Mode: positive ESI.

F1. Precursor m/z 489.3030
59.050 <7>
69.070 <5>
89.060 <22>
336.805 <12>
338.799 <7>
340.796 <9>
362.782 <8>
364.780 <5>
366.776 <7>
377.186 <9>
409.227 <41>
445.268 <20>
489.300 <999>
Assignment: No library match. No confident formula. Low-mass fragments fit 89.060 C4H9O2+, 69.070 C5H9+, 59.050 C3H7O+. Observed at 41.9 min.

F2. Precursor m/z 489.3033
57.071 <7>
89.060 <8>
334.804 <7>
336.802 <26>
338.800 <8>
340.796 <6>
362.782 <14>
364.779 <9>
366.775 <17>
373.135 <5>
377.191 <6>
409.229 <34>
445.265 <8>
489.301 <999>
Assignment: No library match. No confident formula. Low-mass fragments fit 89.060 C4H9O2+, 57.071 C4H9+. Observed at 42.0 min.

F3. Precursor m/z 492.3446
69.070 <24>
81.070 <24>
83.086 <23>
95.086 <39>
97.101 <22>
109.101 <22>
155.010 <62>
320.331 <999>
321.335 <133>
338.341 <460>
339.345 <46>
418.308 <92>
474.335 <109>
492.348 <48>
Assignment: The ion is C25H51NO6P+. Observed at 41.9 min.

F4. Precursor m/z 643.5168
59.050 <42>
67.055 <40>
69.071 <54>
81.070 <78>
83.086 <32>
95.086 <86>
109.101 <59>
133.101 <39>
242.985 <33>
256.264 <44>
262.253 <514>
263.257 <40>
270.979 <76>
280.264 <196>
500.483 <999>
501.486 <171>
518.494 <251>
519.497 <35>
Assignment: Tentatively CCCCCCCCCC=CCCC=CC(O)C(COP(=O)(O)CCN)NC(=O)CCCCCCCCCCCCCCC or a related isomer (C36H71N2O5P, [M+H]+). Observed at 42.0 min.
Candidates for C36H71N2O5P [M+H]+, with the chance of each: CCCCCCCCCC=CCCC=CC(O)C(COP(=O)(O)CCN)NC(=O)CCCCCCCCCCCCCCC 38%; none of these 62%
Peak formulas, by exact mass: 59.050: C3H7O+; 69.071: C5H9+; 81.070: C6H9+; 95.086: C7H11+; 109.101: C8H13+; 256.264: C16H34NO+; 280.264: C18H34NO+; 500.483: C34H62NO+; 518.494: C34H64NO2+

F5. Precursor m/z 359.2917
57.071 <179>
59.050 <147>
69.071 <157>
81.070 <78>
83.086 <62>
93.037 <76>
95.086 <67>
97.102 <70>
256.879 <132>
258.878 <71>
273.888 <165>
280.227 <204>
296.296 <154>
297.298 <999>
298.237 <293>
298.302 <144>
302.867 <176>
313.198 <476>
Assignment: The ion is C22H40NaO2+. This ion alone may not settle the call. Observed at 42.0 min.

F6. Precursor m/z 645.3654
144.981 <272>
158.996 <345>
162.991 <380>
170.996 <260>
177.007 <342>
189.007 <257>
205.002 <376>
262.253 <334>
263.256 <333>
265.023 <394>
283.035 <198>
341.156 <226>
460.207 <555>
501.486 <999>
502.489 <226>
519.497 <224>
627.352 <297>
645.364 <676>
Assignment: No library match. No confident formula. Observed at 42.0 min.

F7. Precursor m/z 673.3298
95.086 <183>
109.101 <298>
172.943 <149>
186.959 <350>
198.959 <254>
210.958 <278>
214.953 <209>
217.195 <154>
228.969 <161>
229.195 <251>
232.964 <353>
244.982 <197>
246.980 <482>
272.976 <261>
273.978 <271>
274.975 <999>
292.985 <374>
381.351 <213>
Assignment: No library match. No confident formula. Low-mass fragments fit 109.101 C8H13+, 95.086 C7H11+. Observed at 42.0 min.

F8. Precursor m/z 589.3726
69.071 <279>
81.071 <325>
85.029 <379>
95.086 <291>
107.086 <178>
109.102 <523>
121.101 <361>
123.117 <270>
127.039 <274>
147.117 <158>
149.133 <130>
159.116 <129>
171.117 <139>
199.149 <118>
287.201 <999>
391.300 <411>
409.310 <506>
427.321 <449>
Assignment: Ion formula probably C34H53O8+. A better scan would help confirm this. Observed at 41.9 min.
Peak formulas, by exact mass: 69.071: C5H9+; 81.071: C6H9+; 85.029: C4H5O2+; 95.086: C7H11+; 107.086: C8H11+; 109.102: C8H13+; 121.101: C9H13+; 123.117: C9H15+; 127.039: C6H7O3+; 147.117: C11H15+; 149.133: C11H17+; 159.116: C12H15+; 171.117: C13H15+; 199.149: C15H19+; 287.201: C19H27O2+; 391.300: C28H39O+; 409.310: C28H41O2+; 427.321: C28H43O3+

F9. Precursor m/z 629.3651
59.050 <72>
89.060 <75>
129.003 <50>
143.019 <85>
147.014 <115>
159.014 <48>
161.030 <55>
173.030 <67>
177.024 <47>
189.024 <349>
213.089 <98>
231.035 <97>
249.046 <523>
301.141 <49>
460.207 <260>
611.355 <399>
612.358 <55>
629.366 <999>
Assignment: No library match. No confident formula. Low-mass fragments fit 89.060 C4H9O2+. Observed at 41.9 min.

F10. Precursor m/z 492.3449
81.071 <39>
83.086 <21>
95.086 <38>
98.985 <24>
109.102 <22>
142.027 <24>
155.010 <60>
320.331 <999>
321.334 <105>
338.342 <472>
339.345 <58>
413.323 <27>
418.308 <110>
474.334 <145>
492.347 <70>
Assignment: Probably LPE O-20:2, C25H50NO6P, as [M+H]+. Observed at 42.0 min.
Peak formulas, by exact mass: 155.010: C3H8O5P+; 320.331: C22H42N+; 492.347: C25H51NO6P+ (precursor)

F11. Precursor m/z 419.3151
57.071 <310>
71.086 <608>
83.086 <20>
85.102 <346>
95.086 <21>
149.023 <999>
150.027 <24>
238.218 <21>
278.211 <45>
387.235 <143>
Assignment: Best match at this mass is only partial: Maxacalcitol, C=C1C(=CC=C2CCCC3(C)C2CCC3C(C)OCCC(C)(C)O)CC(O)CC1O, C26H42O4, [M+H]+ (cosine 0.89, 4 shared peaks). Candidate ion formulas, none certain: C26H43O4+, score 0.84. Top candidate: [M+H]+ of C26H42O4. If C26H43O4+: main product ions: 149.023 C8H5O3+, 85.102 C6H13+, 71.086 C5H11+, 57.071 C4H9+. Observed at 41.9 min.

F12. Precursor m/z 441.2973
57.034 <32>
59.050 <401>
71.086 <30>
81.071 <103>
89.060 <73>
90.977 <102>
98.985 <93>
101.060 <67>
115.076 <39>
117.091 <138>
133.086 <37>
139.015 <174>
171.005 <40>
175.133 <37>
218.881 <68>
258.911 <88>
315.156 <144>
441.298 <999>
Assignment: Tentatively Diisononyl phthalate, CC(C)CCCCCCOC(=O)c1ccccc1C(=O)OCCCCCCC(C)C or a related isomer (C26H42O4, [M+Na]+). Observed at 42.0 min.
Candidates for C26H42O4 [M+Na]+, with the chance of each: Diisononyl phthalate, CC(C)CCCCCCOC(=O)c1ccccc1C(=O)OCCCCCCC(C)C 55%; Dinonyl phthalate, CCCCCCCCCOC(=O)c1ccccc1C(=O)OCCCCCCCCC 8%; Bis(3,5,5-trimethylhexyl) phthalate, CC(CCOC(=O)c1ccccc1C(=O)OCCC(C)CC(C)(C)C)CC(C)(C)C 7%; none of these 30%
Peak formulas, by exact mass: 57.034: C3H5O+; 59.050: C3H7O+; 71.086: C5H11+; 81.071: C6H9+; 101.060: C5H9O2+; 115.076: C6H11O2+; 117.091: C6H13O2+; 175.133: C9H19O3+; 441.298: C26H42NaO4+ (precursor)

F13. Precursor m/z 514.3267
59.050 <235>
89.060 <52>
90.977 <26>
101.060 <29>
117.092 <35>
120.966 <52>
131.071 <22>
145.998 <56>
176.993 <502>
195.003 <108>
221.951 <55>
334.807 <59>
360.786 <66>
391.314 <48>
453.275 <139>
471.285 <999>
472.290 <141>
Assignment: Probably LPE O-20:2, C25H50NO6P, as [M+Na]+. Observed at 41.8 min.
Peak formulas, by exact mass: 59.050: C3H7O+; 145.998: C2H6NNaO3P+; 176.993: C3H7NaO5P+; 195.003: C3H9NaO6P+; 453.275: C23H43NaO5P+; 471.285: C23H45NaO6P+

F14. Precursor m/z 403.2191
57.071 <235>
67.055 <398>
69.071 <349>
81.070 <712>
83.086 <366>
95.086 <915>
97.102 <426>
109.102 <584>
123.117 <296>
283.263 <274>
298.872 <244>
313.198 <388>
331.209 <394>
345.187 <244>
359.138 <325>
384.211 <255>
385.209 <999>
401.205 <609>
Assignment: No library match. Candidate ion formulas, none certain: C26H28FN2O+, score 0.79; C17H31N4O7+, score 0.12; C23H29F2N2O2+, score 0.09. Top candidate: [M+H]+ of C26H27FN2O. If C26H28FN2O+: assigned ions: 385.209 C26H26FN2+, 123.117 C9H15+, 109.102 C8H13+, 97.102 C7H13+, 95.086 C7H11+, 83.086 C6H11+, 81.070 C6H9+, 69.071 C5H9+, 67.055 C5H7+, 57.071 C4H9+. Losses from the precursor: H2O to 385.209. Observed at 41.8 min.

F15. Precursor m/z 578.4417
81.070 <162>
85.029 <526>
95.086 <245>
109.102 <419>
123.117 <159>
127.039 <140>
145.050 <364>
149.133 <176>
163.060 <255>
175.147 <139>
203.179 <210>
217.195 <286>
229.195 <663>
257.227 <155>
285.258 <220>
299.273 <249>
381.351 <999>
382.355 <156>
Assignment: Ion C34H60NO6+, likely [M+NH4]+ of C34H56O6; structure open. Observed at 42.0 min.
Peak formulas, by exact mass: 81.070: C6H9+; 85.029: C4H5O2+; 95.086: C7H11+; 109.102: C8H13+; 123.117: C9H15+; 127.039: C6H7O3+; 145.050: C6H9O4+; 149.133: C11H17+; 163.060: C6H11O5+; 203.179: C15H23+; 217.195: C16H25+; 229.195: C17H25+; 257.227: C19H29+; 285.258: C21H33+

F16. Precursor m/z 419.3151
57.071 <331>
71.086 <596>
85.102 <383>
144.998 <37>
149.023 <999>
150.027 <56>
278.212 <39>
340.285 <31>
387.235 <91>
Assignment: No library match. Candidate ion formulas, none certain: C26H43O4+, score 0.81. Top candidate: [M+H]+ of C26H42O4. If C26H43O4+: peaks explained: 149.023 C8H5O3+, 85.102 C6H13+, 71.086 C5H11+, 57.071 C4H9+. Observed at 41.9 min.

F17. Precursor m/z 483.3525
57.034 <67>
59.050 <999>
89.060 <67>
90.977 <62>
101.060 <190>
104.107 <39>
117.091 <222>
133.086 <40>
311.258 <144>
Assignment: [M+H]+ of C24H50O9; probably PPG (8), CC(O)COC(C)COC(C)COC(C)COC(C)COC(C)COC(C)COC(C)CO or a near isomer. Observed at 42.0 min.
Candidates for C24H50O9 [M+H]+, with the chance of each: PPG (8), CC(O)COC(C)COC(C)COC(C)COC(C)COC(C)COC(C)COC(C)CO 23%; CC(O)COC(C)COC(C)COC(C)COCC(C)OCC(C)OCC(C)OCC(C)O 13%; none of these 64%
Peak formulas, by exact mass: 57.034: C3H5O+; 59.050: C3H7O+; 89.060: C4H9O2+; 101.060: C5H9O2+; 117.091: C6H13O2+; 133.086: C6H13O3+

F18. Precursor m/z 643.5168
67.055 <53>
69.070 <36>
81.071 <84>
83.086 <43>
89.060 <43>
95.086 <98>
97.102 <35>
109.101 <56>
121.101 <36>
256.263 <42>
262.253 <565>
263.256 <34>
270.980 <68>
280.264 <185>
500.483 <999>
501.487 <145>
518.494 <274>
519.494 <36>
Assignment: Tentatively CCCCCCCCCC=CCCC=CC(O)C(COP(=O)(O)CCN)NC(=O)CCCCCCCCCCCCCCC or a related isomer (C36H71N2O5P, [M+H]+). Observed at 41.9 min.
Candidates for C36H71N2O5P [M+H]+, with the chance of each: CCCCCCCCCC=CCCC=CC(O)C(COP(=O)(O)CCN)NC(=O)CCCCCCCCCCCCCCC 38%; none of these 62%
Peak formulas, by exact mass: 67.055: C5H7+; 81.071: C6H9+; 83.086: C6H11+; 95.086: C7H11+; 109.101: C8H13+; 262.253: C18H32N+; 280.264: C18H34NO+; 500.483: C34H62NO+; 518.494: C34H64NO2+

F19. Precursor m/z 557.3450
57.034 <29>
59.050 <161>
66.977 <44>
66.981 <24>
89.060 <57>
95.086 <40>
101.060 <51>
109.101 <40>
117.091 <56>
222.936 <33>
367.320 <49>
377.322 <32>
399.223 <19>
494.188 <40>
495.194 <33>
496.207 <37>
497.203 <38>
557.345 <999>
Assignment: Ion formula probably C31H50NaO7+. Observed at 42.0 min.
Peak formulas, by exact mass: 57.034: C3H5O+; 59.050: C3H7O+; 95.086: C7H11+; 101.060: C5H9O2+; 109.101: C8H13+; 117.091: C6H13O2+; 367.320: C21H44NaO3+; 377.322: C28H41+; 557.345: C31H50NaO7+ (precursor)

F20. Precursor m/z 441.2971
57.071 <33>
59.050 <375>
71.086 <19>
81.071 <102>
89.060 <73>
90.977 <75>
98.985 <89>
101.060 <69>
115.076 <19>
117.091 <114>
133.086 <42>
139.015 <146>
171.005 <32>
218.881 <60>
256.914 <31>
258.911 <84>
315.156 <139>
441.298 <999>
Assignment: Tentatively Diisononyl phthalate, CC(C)CCCCCCOC(=O)c1ccccc1C(=O)OCCCCCCC(C)C or a related isomer (C26H42O4, [M+Na]+). Observed at 41.8 min.
Candidates for C26H42O4 [M+Na]+, with the chance of each: Diisononyl phthalate, CC(C)CCCCCCOC(=O)c1ccccc1C(=O)OCCCCCCC(C)C 56%; Dinonyl phthalate, CCCCCCCCCOC(=O)c1ccccc1C(=O)OCCCCCCCCC 8%; Bis(3,5,5-trimethylhexyl) phthalate, CC(CCOC(=O)c1ccccc1C(=O)OCCC(C)CC(C)(C)C)CC(C)(C)C 7%; none of these 29%
Peak formulas, by exact mass: 57.071: C4H9+; 59.050: C3H7O+; 71.086: C5H11+; 81.071: C6H9+; 101.060: C5H9O2+; 115.076: C6H11O2+; 117.091: C6H13O2+; 441.298: C26H42NaO4+ (precursor)

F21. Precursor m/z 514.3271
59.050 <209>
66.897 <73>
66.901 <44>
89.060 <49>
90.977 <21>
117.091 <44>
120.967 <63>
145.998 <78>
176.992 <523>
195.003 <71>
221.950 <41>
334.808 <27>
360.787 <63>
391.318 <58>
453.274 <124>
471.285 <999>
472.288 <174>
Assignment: Probably LPE O-20:2, C25H50NO6P, as [M+Na]+. Observed at 41.9 min.
Peak formulas, by exact mass: 59.050: C3H7O+; 117.091: C6H13O2+; 145.998: C2H6NNaO3P+; 176.992: C3H7NaO5P+; 195.003: C3H9NaO6P+; 391.318: C23H44NaO3+; 471.285: C23H45NaO6P+

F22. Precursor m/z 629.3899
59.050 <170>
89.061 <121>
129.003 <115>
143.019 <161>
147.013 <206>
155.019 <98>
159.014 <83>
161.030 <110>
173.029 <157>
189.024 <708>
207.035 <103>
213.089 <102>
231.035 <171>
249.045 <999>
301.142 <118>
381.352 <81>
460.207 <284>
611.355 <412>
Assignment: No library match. No confident formula. Low-mass fragments fit 89.061 C4H9O2+. Observed at 42.0 min.

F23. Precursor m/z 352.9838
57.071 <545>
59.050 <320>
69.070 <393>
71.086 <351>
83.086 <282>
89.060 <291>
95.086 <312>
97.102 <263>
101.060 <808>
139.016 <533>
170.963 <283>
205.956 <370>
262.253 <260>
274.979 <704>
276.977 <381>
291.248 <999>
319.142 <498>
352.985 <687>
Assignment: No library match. No confident formula. Low-mass fragments fit 101.060 C5H9O2+, 97.102 C7H13+, 95.086 C7H11+, 89.060 C4H9O2+, 83.086 C6H11+, 71.086 C5H11+, 69.070 C5H9+. Observed at 41.9 min.

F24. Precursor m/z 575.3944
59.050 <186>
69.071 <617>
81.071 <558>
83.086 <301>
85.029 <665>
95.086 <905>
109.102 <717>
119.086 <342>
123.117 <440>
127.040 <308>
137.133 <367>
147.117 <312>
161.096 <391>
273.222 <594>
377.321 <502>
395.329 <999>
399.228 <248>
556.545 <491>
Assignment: Ion C34H55O7+, likely [M+H]+ of C34H54O7; structure open. Observed at 41.8 min.
Peak formulas, by exact mass: 59.050: C3H7O+; 69.071: C5H9+; 81.071: C6H9+; 83.086: C6H11+; 85.029: C4H5O2+; 95.086: C7H11+; 109.102: C8H13+; 119.086: C9H11+; 123.117: C9H15+; 127.040: C6H7O3+; 137.133: C10H17+; 147.117: C11H15+; 161.096: C11H13O+; 273.222: C19H29O+; 377.321: C28H41+

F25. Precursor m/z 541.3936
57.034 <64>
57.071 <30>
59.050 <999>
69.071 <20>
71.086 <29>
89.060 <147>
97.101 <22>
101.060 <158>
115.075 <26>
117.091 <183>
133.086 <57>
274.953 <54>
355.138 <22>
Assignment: [M+H]+ of C27H56O10; best candidate, uncertain: PPG (9), CC(O)COC(C)COC(C)COC(C)COC(C)COC(C)COC(C)COC(C)COC(C)CO. Observed at 41.9 min.
Candidates for C27H56O10 [M+H]+, with the chance of each: PPG (9), CC(O)COC(C)COC(C)COC(C)COC(C)COC(C)COC(C)COC(C)COC(C)CO 62%; none of these 38%
Peak formulas, by exact mass: 57.034: C3H5O+; 59.050: C3H7O+; 89.060: C4H9O2+; 101.060: C5H9O2+; 117.091: C6H13O2+; 133.086: C6H13O3+

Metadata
Organism: Bathymodiolus puteoserpentis
Mass spectrometer: Q Exactive
Preparation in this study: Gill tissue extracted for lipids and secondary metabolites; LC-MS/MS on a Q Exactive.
Material: gill tissue
Dataset: Bathymodiolus comp
Keywords: metabolomics
